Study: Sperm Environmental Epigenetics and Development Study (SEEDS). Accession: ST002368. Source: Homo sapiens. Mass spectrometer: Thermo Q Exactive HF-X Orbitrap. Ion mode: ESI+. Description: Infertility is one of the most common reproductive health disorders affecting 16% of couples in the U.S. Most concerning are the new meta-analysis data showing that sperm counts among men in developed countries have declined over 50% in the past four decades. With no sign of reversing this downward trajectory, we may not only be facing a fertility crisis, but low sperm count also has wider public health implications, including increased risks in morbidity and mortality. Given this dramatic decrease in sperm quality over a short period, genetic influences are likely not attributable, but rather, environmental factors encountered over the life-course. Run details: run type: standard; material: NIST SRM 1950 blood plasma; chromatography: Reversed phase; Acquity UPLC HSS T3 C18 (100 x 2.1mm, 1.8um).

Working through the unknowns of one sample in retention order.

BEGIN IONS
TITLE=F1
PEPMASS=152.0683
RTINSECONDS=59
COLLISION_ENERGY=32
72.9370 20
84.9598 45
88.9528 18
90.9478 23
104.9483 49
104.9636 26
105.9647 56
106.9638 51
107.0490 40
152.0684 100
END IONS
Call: The ion is C6H11NNaO2+. This ion alone may not settle the call. Some main peaks are unassigned, so the spectrum may be mixed.

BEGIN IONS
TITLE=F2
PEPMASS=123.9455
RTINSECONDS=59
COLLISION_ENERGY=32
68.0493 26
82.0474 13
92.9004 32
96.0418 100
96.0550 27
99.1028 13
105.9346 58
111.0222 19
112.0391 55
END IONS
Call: Probably not a sample metabolite as such: iron adduct ion, FeH4O4+. This scan alone may not settle the call. Estimated probability 0.94. The spectrum may be mixed.

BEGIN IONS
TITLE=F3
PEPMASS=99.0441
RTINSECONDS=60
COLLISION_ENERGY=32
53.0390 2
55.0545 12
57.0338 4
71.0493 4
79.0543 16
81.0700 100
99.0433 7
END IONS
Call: Likely formula C5H6O2 ([M+H]+, ion C5H7O2+). The spectrum may be mixed.

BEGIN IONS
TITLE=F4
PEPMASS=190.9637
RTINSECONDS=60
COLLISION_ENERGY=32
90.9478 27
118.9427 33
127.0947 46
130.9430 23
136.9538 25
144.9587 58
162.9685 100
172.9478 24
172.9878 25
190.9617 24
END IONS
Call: Likely inorganic or metal-containing ion. Estimated probability 0.80.

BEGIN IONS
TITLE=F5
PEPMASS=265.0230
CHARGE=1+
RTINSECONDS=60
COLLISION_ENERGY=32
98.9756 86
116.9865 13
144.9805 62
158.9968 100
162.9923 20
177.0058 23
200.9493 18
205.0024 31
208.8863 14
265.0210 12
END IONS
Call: Probably not a sample metabolite as such: calcium adduct ion, CaC7H13O8+. Estimated probability 0.92.

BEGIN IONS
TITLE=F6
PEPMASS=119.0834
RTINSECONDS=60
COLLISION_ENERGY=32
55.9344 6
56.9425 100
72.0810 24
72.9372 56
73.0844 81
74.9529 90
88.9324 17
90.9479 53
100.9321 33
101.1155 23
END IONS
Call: Low-mass fragments fit 72.0810 C4H10N+. The spectrum may be mixed.

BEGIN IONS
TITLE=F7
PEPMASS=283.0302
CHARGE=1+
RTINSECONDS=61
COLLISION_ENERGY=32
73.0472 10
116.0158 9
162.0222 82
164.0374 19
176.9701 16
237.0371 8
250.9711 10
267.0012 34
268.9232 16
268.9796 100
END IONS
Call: Likely inorganic or metal-containing ion. This scan alone may not settle the call. Estimated probability 0.78. The spectrum may be mixed.

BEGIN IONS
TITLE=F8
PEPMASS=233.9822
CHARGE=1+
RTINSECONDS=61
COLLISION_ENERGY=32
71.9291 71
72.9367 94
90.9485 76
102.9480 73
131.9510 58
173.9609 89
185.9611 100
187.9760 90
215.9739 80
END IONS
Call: Likely inorganic or metal-containing ion. Estimated probability 0.80.

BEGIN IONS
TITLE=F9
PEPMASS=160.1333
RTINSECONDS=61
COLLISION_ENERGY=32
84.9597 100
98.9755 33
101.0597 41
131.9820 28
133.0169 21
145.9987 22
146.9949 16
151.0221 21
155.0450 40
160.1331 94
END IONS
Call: Tentative composition C8H18NO2+. Some main peaks are unassigned, so the spectrum may be mixed. The spectrum may be mixed.

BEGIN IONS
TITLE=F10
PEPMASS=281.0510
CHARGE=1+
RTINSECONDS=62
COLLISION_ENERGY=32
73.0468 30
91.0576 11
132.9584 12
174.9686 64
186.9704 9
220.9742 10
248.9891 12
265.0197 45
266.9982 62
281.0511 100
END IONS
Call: Likely siloxane background ion. Estimated probability 0.95.

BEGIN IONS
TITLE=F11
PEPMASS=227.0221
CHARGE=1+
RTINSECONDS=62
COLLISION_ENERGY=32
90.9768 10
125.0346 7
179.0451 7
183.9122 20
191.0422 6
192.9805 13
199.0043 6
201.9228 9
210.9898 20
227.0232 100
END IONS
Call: Likely inorganic or metal-containing ion. Estimated probability 0.80. The spectrum may be mixed.

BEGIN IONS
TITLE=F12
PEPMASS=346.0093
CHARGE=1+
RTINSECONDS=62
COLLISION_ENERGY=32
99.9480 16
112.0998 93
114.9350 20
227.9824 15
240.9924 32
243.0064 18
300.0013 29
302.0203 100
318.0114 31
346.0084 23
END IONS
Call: Probably not a sample metabolite as such: iron adduct ion, FeC10H14N2O8+. Estimated probability 0.72.

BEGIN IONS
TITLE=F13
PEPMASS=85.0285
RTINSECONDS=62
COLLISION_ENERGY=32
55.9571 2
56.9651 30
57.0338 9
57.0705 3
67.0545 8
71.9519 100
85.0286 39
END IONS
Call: The ion is C4H5O2+. This scan alone may not settle the call. The spectrum may be mixed.

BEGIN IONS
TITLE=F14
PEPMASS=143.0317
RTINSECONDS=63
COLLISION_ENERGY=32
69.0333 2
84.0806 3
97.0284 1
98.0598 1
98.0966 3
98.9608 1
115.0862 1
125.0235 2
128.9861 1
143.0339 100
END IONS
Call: Not annotated. The spectrum may be mixed.

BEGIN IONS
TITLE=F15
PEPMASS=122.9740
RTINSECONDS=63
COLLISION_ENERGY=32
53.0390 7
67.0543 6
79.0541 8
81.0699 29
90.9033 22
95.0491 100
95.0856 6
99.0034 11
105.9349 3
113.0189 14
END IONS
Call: Unassigned. The spectrum may be mixed.

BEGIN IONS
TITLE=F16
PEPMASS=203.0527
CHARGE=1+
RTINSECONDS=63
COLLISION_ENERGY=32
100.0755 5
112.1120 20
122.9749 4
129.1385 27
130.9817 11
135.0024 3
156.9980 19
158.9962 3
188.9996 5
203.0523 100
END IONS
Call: Tentative composition C6H12NaO6+. This scan alone may not settle the call.

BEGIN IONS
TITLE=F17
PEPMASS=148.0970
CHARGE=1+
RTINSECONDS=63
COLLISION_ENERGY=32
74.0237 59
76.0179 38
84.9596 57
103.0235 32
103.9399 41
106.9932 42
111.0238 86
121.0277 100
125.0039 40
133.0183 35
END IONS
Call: Tentative composition C6H14NO3+. Some main peaks are unassigned, so the spectrum may be mixed. The spectrum may be mixed.

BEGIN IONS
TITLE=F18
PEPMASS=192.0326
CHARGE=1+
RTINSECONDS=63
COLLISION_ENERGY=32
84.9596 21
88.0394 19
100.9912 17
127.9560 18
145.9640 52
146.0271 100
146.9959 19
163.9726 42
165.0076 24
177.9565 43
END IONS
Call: Likely formula C6H9NO4S ([M+H]+, ion C6H10NO4S+). Some main peaks are unassigned, so the spectrum may be mixed. The spectrum may be mixed.

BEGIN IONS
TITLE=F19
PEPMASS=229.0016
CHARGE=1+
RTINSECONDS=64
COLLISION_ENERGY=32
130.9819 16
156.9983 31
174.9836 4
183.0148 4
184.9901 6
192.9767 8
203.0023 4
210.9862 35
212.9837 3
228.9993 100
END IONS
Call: Likely inorganic or metal-containing ion. This scan alone may not settle the call. Estimated probability 0.78. The spectrum may be mixed.

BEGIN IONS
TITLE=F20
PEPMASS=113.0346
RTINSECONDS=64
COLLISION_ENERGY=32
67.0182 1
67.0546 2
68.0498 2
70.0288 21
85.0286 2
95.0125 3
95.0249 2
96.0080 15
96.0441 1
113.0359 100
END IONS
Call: [M+H]+ of C4H4N2O2; probably Uracil, O=c1cc[nH]c(=O)[nH]1 or a near isomer. Likely class: Diazines. Estimated probability 0.79. The spectrum may be mixed.
Possible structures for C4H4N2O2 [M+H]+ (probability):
- Uracil, O=c1cc[nH]c(=O)[nH]1 (40%)
- not listed (60%)
Peak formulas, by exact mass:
- m/z 113.0359 precursor
- m/z 96.0080 C4H2NO2+
- m/z 95.0249 C4H3N2O+
- m/z 70.0288 C3H4NO+

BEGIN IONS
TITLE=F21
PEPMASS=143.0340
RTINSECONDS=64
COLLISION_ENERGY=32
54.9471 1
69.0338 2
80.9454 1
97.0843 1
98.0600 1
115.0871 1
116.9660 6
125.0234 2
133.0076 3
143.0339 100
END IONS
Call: Mass differences fit H2O to 125.0234, C2H2O3 to 69.0338. Low-mass fragments fit 125.0234 C6H5O3+, 69.0338 C4H5O+. The spectrum may be mixed.

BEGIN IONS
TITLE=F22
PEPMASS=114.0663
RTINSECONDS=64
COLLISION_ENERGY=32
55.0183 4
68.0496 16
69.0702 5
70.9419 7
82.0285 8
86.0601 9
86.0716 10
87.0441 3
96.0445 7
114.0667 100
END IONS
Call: The ion is C4H8N3O+. The spectrum may be mixed.

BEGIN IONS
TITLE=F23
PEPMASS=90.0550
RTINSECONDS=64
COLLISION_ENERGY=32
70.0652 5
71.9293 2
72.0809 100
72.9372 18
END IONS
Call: Tentative composition C3H8NO2+. Some main peaks are unassigned, so the spectrum may be mixed. The spectrum may be mixed.

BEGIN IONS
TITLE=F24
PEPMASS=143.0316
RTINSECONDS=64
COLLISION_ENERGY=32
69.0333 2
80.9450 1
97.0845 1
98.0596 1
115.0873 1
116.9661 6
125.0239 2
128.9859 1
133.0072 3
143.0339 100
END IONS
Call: Not annotated. The spectrum may be mixed.

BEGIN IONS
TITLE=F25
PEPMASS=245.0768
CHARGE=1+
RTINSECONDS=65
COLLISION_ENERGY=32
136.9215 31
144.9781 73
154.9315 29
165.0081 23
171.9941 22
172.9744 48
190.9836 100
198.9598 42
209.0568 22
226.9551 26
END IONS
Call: The ion is C9H13N2O6+. This scan alone may not settle the call. Some main peaks are unassigned, so the spectrum may be mixed. The spectrum may be mixed.

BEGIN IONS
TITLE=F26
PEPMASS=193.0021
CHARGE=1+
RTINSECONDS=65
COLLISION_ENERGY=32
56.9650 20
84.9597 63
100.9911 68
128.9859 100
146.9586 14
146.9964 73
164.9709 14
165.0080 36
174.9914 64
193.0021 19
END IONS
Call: Probably not a sample metabolite as such: calcium adduct ion, CaC4H9O6+. Estimated probability 0.97.

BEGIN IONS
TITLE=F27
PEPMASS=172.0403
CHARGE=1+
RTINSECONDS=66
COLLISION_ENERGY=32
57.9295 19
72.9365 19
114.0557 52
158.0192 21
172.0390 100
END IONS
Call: The ion is C5H11NNaO2S+. This ion alone may not settle the call.

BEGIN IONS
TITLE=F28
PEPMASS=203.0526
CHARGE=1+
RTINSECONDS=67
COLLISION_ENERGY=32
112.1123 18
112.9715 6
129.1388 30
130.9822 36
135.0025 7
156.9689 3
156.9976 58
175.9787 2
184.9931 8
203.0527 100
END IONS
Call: Tentative composition C6H12NaO6+. This scan alone may not settle the call. Some main peaks are unassigned, so the spectrum may be mixed.

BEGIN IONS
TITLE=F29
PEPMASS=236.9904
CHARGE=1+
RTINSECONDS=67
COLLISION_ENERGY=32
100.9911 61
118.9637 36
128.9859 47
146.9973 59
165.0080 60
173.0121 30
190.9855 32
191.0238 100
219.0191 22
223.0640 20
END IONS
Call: Likely inorganic or metal-containing ion. This scan alone may not settle the call. Estimated probability 0.78. The spectrum may be mixed.

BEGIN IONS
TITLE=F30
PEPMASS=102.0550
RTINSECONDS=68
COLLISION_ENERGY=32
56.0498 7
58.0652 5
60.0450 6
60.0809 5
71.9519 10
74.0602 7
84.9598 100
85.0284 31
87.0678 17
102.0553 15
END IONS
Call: The ion is C4H8NO2+. May be an in-source fragment.

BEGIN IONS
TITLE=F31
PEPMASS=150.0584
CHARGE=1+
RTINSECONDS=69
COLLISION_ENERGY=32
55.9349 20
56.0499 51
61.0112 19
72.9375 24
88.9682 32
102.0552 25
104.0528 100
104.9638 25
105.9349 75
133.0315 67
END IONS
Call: [M+H]+ of C5H11NO2S, probably Methionine, CSCCC(N)C(=O)O. Likely class: Carboxylic acids and derivatives. Estimated probability 0.77.
Possible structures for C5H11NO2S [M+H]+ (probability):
- Methionine, CSCCC(N)C(=O)O (77%)
- not listed (23%)
Peak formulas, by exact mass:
- m/z 133.0315 C5H9O2S+
- m/z 104.0528 C4H10NS+
- m/z 102.0552 C4H8NO2+
- m/z 61.0112 C2H5S+
- m/z 56.0499 C3H6N+

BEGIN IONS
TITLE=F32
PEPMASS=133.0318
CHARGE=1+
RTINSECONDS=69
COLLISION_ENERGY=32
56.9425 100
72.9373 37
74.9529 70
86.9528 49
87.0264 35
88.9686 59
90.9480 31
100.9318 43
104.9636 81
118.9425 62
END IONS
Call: The ion is C5H9O2S+. This ion alone may not settle the call. Some main peaks are unassigned, so the spectrum may be mixed. The spectrum may be mixed.

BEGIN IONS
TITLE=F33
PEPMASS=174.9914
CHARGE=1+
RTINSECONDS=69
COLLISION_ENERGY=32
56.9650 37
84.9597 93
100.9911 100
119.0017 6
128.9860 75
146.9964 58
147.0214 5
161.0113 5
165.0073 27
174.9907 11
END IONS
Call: Probably not a sample metabolite as such: calcium adduct ion, CaC4H7O5+. Estimated probability 0.92.

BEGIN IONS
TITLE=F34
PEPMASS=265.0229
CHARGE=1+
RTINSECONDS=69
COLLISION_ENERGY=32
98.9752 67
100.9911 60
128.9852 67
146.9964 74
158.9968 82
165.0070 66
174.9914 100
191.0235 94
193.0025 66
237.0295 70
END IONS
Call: Probably not a sample metabolite as such: calcium adduct ion, CaC7H13O8+. Estimated probability 0.89.
